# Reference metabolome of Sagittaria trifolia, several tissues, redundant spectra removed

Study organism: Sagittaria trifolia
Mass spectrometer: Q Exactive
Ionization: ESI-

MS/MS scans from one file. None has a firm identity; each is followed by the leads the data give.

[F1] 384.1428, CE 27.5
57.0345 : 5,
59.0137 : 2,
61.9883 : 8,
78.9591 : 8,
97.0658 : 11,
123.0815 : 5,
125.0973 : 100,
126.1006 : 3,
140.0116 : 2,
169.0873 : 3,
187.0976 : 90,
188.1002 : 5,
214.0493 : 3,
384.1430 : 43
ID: Tentatively the lipid LPE 9:1;O2 (C14H28NO9P, [M-H]-).
Annotated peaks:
  57.0345: C3H5O-
  78.9591: O3P-
  97.0658: C6H9O-
  123.0815: C8H11O-
  125.0973: C8H13O-
  187.0976: C9H15O4-
  384.1430: C14H27NO9P- (precursor)

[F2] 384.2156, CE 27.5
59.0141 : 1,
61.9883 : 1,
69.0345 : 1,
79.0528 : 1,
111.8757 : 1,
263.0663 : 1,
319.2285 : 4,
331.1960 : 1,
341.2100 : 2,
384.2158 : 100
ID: Mass differences fit HNCO to 341.2100. Small ions: 69.0345 C4H5O-, 59.0141 C2H3O2-. Formula candidates: C16H35NO7P- 0.30.

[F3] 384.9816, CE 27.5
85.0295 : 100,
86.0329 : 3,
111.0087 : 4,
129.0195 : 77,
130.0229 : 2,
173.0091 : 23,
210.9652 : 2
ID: Formula candidates: C10H10O14P- 0.62. Top candidate: [M-H]- of C10H11O14P. Assuming C10H10O14P-: peaks explained: 173.0091 C6H5O6-, 129.0195 C5H5O4-, 85.0295 C4H5O2-.

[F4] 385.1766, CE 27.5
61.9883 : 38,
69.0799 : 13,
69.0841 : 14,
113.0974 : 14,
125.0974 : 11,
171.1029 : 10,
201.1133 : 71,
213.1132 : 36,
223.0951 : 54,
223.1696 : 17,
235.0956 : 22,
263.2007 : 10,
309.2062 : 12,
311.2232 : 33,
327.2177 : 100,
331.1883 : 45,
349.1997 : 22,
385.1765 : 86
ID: Reads as metal adduct ion.

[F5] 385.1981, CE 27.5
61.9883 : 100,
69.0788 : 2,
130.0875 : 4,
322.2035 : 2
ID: Tentative composition C18H29N2O7-.
Annotated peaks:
  130.0875: C6H12NO2-

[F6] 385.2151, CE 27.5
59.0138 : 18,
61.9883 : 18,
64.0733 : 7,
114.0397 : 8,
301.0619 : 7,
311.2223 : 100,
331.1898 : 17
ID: Small ions: 59.0138 C2H3O2-. Formula candidates: C20H34O5P- 0.18.

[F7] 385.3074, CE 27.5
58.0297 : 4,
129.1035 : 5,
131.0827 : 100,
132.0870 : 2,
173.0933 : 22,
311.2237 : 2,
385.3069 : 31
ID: [M-H]- of C21H42N2O4; probably 3-hydroxyhexadecanoyl ornithine, CCCCCCCCCCCCCC(O)CC(=O)NC(CCCN)C(=O)O or a near isomer. Class: Carboxylic acids and derivatives.
Annotated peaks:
  129.1035: C6H13N2O-
  131.0827: C5H11N2O2-
  173.0933: C7H13N2O3-
  385.3069: C21H41N2O4- (precursor)
Possible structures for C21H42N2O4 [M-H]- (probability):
  3-hydroxyhexadecanoyl ornithine, CCCCCCCCCCCCCC(O)CC(=O)NC(CCCN)C(=O)O 50%
  something else 50%

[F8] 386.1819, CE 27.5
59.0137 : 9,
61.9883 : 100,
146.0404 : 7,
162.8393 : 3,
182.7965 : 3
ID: Small ions: 59.0137 C2H3O2-. Formula candidates: C18H28NO8- 0.73.

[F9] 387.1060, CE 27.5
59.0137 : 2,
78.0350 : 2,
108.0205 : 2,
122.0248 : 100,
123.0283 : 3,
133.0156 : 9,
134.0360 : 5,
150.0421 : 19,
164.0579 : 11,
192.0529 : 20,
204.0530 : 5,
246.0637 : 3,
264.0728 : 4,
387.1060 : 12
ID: Formula candidates: C16H15N6O6- 0.70. Assuming C16H15N6O6-: peaks explained: 204.0530 C8H6N5O2-, 192.0529 C7H6N5O2-, 164.0579 C6H6N5O-, 150.0421 C5H4N5O-, 134.0360 C6H4N3O-, 122.0248 C6H4NO2-.

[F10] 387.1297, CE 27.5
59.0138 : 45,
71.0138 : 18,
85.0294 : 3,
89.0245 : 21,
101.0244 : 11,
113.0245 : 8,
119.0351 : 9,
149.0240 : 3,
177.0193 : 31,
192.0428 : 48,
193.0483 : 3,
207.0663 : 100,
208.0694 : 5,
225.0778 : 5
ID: [M-H]- of C17H24O10; a weak lead is COc1cc(C(=O)CCOC2OC(CO)C(O)C(O)C2O)cc(OC)c1O or something close to it.
Annotated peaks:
  59.0138: C2H3O2-
  71.0138: C3H3O2-
  89.0245: C3H5O3-
  101.0244: C4H5O3-
  113.0245: C5H5O3-
  119.0351: C4H7O4-
  177.0193: C9H5O4-
  192.0428: C10H8O4-•
  207.0663: C11H11O4-
  225.0778: C11H13O5-
Possible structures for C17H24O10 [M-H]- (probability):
  COc1cc(C(=O)CCOC2OC(CO)C(O)C(O)C2O)cc(OC)c1O 20%
  something else 80%

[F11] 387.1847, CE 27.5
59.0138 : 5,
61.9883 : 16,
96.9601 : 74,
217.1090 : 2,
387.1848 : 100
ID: Small ions: 59.0138 C2H3O2-. Formula candidates: C19H31O6S- 0.34.

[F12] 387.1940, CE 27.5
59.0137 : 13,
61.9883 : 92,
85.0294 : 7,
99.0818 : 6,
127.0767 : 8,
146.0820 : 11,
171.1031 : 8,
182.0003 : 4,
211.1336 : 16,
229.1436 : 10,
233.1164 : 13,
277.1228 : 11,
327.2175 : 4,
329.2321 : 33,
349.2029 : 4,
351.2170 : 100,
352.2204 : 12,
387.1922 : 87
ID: Mass differences fit HCl to 351.2170. Small ions: 171.1031 C9H15O3-, 146.0820 C6H12NO3-, 127.0767 C7H11O2-, 99.0818 C6H11O-, 85.0294 C4H5O2-, 59.0137 C2H3O2-.

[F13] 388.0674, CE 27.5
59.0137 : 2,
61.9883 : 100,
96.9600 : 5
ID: Formula candidates: C19H18NO4S2- 0.26.

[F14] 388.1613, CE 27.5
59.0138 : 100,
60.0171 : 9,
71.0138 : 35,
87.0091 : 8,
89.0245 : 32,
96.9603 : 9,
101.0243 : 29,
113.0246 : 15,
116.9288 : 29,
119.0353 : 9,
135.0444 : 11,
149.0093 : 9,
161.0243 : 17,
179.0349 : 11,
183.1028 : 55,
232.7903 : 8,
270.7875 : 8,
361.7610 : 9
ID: Tentative composition C17H26NO9-.
Annotated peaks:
  59.0138: C2H3O2-
  71.0138: C3H3O2-
  87.0091: C3H3O3-
  89.0245: C3H5O3-
  101.0243: C4H5O3-
  113.0246: C5H5O3-
  119.0353: C4H7O4-
  135.0444: C8H7O2-
  149.0093: C4H5O6-
  161.0243: C9H5O3-
  179.0349: C9H7O4-
  183.1028: C10H15O3-

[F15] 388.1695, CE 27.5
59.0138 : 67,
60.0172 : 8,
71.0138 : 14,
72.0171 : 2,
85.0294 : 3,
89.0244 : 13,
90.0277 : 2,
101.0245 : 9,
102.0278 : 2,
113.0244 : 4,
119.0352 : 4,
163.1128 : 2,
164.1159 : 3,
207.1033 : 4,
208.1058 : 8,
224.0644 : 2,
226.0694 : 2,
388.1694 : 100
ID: Mass differences fit C6H12O6 to 208.1058. Small ions: 119.0352 C4H7O4-, 113.0244 C5H5O3-, 101.0245 C4H5O3-, 89.0244 C3H5O3-, 71.0138 C3H3O2-, 59.0138 C2H3O2-.

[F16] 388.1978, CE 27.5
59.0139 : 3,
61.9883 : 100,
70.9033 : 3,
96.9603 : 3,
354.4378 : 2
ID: Tentative composition C18H30NO8-.

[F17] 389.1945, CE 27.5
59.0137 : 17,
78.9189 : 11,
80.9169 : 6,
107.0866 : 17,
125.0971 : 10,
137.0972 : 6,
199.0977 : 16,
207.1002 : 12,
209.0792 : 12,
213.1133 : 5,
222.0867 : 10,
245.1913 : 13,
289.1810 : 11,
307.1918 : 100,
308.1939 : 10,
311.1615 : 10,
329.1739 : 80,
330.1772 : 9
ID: Mass differences fit C2H4O2 to 329.1739. Small ions: 137.0972 C9H13O-, 125.0971 C8H13O-, 107.0866 C8H11-, 59.0137 C2H3O2-.

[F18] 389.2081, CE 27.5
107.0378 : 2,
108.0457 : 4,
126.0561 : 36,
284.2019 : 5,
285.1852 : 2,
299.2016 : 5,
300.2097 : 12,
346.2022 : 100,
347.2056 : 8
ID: Tentative composition C21H29N2O5-.
Annotated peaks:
  108.0457: C6H6NO-
  126.0561: C6H8NO2-
  284.2019: C19H26NO-
  299.2016: C20H27O2- (loss of CH2N2O3)
  300.2097: C20H28O2-•
  346.2022: C20H28NO4- (loss of HNCO)

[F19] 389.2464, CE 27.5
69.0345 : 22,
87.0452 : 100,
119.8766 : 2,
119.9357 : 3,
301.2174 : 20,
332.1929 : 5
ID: Formula candidates: C20H38O5P- 0.57. Top candidate: [M-H]- of C20H39O5P. Assuming C20H38O5P-: fragments: 301.2174 C20H29O2-, 87.0452 C4H7O2-, 69.0345 C4H5O-.

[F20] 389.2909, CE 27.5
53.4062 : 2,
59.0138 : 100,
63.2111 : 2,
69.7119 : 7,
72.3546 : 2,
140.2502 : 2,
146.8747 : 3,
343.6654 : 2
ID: Likely formula C21H42O6 ([M-H]-, ion C21H41O6-).
Annotated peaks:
  59.0138: C2H3O2-

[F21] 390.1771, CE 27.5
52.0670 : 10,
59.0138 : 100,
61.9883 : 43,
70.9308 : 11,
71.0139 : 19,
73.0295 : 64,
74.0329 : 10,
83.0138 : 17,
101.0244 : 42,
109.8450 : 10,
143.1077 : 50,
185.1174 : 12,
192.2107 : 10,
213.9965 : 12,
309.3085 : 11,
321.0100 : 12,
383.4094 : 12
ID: Tentative composition C17H28NO9-.
Annotated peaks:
  59.0138: C2H3O2-
  71.0139: C3H3O2-
  73.0295: C3H5O2-
  83.0138: C4H3O2-
  101.0244: C4H5O3-
  143.1077: C8H15O2-

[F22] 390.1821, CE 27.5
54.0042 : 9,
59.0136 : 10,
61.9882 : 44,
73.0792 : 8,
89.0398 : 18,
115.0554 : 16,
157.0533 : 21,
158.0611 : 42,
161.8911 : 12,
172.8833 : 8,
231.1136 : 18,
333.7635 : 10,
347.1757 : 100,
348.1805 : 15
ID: Tentative composition C23H24N3O3-.
Annotated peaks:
  59.0136: C2H3O2-
  89.0398: C7H5-
  115.0554: C9H7-
  157.0533: C10H7NO-•
  158.0611: C10H8NO-
  231.1136: C13H15N2O2-

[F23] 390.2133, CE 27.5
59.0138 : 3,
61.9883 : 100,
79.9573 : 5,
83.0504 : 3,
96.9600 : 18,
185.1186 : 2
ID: Formula candidates: C18H32NO8- 0.80.

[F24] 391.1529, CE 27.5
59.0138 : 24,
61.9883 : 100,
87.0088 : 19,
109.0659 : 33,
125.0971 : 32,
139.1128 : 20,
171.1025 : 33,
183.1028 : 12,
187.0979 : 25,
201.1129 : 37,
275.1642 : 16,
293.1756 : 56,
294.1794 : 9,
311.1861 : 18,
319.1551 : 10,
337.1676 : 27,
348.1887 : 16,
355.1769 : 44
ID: Mass differences fit HCl to 355.1769, HPO3 to 311.1861, H3PO4 to 293.1756. Small ions: 171.1025 C9H15O3-, 139.1128 C9H15O-, 125.0971 C8H13O-, 109.0659 C7H9O-, 87.0088 C3H3O3-, 59.0138 C2H3O2-.

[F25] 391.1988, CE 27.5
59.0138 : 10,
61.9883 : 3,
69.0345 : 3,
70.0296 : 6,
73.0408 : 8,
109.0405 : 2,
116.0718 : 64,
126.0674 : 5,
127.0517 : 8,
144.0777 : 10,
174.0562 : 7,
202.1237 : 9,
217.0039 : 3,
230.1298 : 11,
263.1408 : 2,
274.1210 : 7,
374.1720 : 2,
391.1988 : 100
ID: [M-H]- of C19H28N4O5; probably Gln-Phe-Val, CC(C)C(NC(=O)C(Cc1ccccc1)NC(=O)C(N)CCC(N)=O)C(=O)O or a near isomer.
Annotated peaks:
  59.0138: C2H3O2-
  69.0345: C4H5O-
  70.0296: C3H4NO-
  73.0408: C2H5N2O-
  116.0718: C5H10NO2-
  126.0674: C5H8N3O-
  127.0517: C5H7N2O2-
  144.0777: C5H10N3O2-
  174.0562: C10H8NO2-
  202.1237: C13H16NO-
  230.1298: C13H16N3O-
  274.1210: C14H16N3O3-
  391.1988: C19H27N4O5- (precursor)
Possible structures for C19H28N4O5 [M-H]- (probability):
  Gln-Phe-Val, CC(C)C(NC(=O)C(Cc1ccccc1)NC(=O)C(N)CCC(N)=O)C(=O)O 82%
  something else 18%
